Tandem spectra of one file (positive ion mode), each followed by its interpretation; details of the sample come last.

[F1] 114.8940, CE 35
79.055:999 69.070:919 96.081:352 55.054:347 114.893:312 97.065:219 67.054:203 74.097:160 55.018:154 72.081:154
No annotation. RT = 0.6 min

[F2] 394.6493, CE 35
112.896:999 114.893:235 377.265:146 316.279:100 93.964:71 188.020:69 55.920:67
Reads as inorganic or metal-containing ion. This scan alone may not settle the call. RT = 0.6 min

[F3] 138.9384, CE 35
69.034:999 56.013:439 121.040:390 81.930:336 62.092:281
Ion formula probably C4HClNaS+. This scan alone may not settle the call. Some main peaks are unassigned, so the spectrum may be mixed. The spectrum may be mixed. RT = 0.6 min

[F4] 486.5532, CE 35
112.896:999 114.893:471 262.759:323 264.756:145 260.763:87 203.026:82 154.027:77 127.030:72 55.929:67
Reads as inorganic or metal-containing ion. RT = 0.6 min

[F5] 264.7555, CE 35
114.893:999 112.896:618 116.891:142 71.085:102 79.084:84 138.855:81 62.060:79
By mass alone: 62.060 C2H8NO+. RT = 0.6 min

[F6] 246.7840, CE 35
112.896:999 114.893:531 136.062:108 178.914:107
Reads as inorganic or metal-containing ion. This scan alone may not settle the call. RT = 0.6 min

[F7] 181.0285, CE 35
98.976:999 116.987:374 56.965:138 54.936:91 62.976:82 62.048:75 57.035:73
Reads as inorganic or metal-containing ion. RT = 0.6 min

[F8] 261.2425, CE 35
112.896:999 59.049:762[C3H7O+] 57.070:328[C4H9+] 103.076:286[C5H11O2+] 71.086:218[C5H11+] 85.101:115[C6H13+] 177.965:41 86.093:36
C15H33O3+; most likely C15H32O3 as [M+H]+. No structure assigned. RT = 0.6 min.
Ranked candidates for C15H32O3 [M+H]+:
- 1-[2-(2-methoxyethoxy)ethoxy]decane, CCCCCCCCCCOCCOCCOC (0.45)
- other (0.55)

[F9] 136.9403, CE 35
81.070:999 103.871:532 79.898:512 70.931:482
Reads as inorganic or metal-containing ion. RT = 0.6 min

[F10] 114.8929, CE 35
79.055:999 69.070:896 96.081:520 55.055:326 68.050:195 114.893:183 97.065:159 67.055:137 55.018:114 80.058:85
No annotation. RT = 0.7 min

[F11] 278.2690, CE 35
59.050:999[C3H7O+] 103.076:791[C5H11O2+] 57.070:421[C4H9+] 71.086:404[C5H11+] 85.102:280[C6H13+] 121.086:162[C5H13O3+] 149.024:107 219.058:83 201.047:54 112.896:53
[M+NH4]+ of C15H32O3; a weak lead is 1-[2-(2-methoxyethoxy)ethoxy]decane, CCCCCCCCCCOCCOCCOC or something close to it. RT = 0.7 min.
Ranked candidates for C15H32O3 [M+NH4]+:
- 1-[2-(2-methoxyethoxy)ethoxy]decane, CCCCCCCCCCOCCOCCOC (0.52)
- 2-(1-decoxypropan-2-yloxy)ethanol, CCCCCCCCCCOCC(C)OCCO (0.04)
- other (0.44)

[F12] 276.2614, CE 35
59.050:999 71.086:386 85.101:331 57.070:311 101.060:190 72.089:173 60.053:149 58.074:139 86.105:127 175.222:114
C16H35O3+; most likely C16H34O3 as [M+H]+. No structure assigned. The selected precursor is its M+1 isotope peak. RT = 0.7 min

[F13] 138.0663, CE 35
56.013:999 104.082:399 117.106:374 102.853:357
Composition C6H8N3O+; not identified further. Some main peaks are unassigned, so the spectrum may be mixed. RT = 0.7 min

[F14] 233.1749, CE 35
59.049:999[C3H7O+] 57.034:684[C3H5O+] 115.076:405[C6H11O2+] 81.070:291[C6H9+] 71.031:290 126.070:276 127.040:252
C12H25O4+; most likely C12H24O4 as [M+H]+. No structure assigned. RT = 0.7 min

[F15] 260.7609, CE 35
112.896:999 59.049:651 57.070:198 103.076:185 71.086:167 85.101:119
By mass alone: 59.049 C3H7O+, 57.070 C4H9+. The spectrum may be mixed. RT = 0.7 min

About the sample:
Organism or sample type: Vibrio cholerae
Acquired on: Thermo Fusion Orbitrap
This injection: material: bacterial cells; method: hilic pos; genotype: wild type; strain: N16961 background; sample source: Bacterial origin
Dataset: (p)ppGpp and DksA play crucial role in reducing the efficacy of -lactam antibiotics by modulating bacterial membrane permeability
